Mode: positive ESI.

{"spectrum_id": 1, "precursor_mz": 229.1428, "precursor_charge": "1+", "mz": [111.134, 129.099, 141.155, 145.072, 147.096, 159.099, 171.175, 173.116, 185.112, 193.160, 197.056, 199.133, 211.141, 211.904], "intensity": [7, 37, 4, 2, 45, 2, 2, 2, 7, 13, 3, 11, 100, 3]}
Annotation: Tentative composition C12H21O4+. This scan alone may not settle the call. Some main peaks are unassigned, so the spectrum may be mixed. RT = 8.5 min

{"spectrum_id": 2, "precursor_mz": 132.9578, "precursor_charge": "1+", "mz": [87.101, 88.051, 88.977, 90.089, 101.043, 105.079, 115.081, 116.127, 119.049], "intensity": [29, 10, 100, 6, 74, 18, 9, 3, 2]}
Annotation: Reads as inorganic or metal-containing ion. This scan alone may not settle the call. RT = 8.5 min

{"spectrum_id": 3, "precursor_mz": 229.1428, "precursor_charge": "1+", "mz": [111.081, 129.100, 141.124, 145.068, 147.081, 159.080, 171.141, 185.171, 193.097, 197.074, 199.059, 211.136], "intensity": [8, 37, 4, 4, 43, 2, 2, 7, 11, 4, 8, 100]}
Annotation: Likely formula C12H20O4 ([M+H]+, ion C12H21O4+). RT = 8.5 min

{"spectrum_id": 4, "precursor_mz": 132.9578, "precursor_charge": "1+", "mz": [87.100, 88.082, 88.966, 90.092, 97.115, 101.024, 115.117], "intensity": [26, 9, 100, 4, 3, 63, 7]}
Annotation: Reads as inorganic or metal-containing ion. This scan alone may not settle the call. RT = 8.6 min

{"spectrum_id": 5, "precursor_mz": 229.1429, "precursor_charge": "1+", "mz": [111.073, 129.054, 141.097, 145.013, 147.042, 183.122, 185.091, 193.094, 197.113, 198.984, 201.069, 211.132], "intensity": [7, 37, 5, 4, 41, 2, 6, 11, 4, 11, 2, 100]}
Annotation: Tentative composition C12H21O4+. This scan alone may not settle the call. RT = 8.6 min.
Peak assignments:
  211.132 = C12H19O3+
  129.054 = C6H9O3+

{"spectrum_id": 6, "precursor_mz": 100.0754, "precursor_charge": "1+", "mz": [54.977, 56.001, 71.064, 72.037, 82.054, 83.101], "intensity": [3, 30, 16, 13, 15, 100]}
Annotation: Composition C5H10NO+; not identified further. This scan alone may not settle the call. Some main peaks are unassigned, so the spectrum may be mixed. RT = 8.6 min

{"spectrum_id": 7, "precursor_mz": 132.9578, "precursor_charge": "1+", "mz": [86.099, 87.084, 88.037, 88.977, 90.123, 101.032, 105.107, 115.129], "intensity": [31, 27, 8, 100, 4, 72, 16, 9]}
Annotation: Reads as inorganic or metal-containing ion. This scan alone may not settle the call. RT = 8.6 min

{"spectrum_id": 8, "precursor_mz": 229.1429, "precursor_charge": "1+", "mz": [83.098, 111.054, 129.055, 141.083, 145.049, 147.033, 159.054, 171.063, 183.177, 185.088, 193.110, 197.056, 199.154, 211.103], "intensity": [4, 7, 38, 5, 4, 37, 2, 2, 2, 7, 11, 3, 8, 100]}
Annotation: Tentative composition C12H21O4+. This scan alone may not settle the call. Some main peaks are unassigned, so the spectrum may be mixed. RT = 8.6 min

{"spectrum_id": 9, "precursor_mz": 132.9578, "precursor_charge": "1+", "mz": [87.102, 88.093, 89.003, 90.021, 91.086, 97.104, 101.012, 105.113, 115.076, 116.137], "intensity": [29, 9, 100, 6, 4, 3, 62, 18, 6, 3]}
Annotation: Reads as inorganic or metal-containing ion. This scan alone may not settle the call. RT = 8.6 min

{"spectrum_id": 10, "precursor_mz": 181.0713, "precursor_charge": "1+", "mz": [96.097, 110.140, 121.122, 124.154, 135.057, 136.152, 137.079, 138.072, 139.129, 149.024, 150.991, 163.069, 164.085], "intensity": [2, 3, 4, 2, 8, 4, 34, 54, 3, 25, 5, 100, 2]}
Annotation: Tentative composition C7H9N4O2+. This scan alone may not settle the call. Some main peaks are unassigned, so the spectrum may be mixed. RT = 8.6 min

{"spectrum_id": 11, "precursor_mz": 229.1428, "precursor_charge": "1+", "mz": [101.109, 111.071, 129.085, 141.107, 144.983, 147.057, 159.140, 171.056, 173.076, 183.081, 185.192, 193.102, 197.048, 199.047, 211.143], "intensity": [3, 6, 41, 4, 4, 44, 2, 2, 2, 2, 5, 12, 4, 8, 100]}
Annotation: Tentative composition C12H21O4+. This scan alone may not settle the call. Some main peaks are unassigned, so the spectrum may be mixed. RT = 8.6 min

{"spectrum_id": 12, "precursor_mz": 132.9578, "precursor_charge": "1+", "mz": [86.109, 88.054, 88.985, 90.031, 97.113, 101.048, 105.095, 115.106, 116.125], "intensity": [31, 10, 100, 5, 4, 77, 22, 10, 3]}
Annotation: Reads as inorganic or metal-containing ion. This scan alone may not settle the call. RT = 8.6 min

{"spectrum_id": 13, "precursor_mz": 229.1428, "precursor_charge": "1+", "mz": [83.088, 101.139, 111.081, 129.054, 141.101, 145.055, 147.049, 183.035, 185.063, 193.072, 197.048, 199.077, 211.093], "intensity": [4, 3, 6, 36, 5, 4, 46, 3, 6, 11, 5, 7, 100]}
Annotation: Tentative composition C12H21O4+. This scan alone may not settle the call. Some main peaks are unassigned, so the spectrum may be mixed. RT = 8.6 min

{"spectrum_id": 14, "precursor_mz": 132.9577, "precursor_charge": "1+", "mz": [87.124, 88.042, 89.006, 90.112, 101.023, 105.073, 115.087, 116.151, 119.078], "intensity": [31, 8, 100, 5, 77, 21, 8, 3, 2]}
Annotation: Reads as inorganic or metal-containing ion. This scan alone may not settle the call. RT = 8.6 min

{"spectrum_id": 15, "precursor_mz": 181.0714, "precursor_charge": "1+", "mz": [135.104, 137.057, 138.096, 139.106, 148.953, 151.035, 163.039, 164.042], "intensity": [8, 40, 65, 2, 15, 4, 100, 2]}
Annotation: Likely formula C7H8N4O2 ([M+H]+, ion C7H9N4O2+). This scan alone may not settle the call. RT = 8.6 min.
Ranked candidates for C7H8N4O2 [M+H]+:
  Theobromine, Cn1cnc2c1c(=O)[nH]c(=O)n2C 0.36
  6-hydroxy-5-methyl-6,8-dihydropteridin-7-one, CN1c2cncnc2NC(=O)C1O 0.05
  Cn1c(O)nc2c1cnc(=O)n2C (in silico) 0.03
  not listed 0.56

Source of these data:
Organism: Homo sapiens
Mass spectrometer: LTQ Orbitrap Velos (Thermo Scientific)
Material: maternal plasma
Study: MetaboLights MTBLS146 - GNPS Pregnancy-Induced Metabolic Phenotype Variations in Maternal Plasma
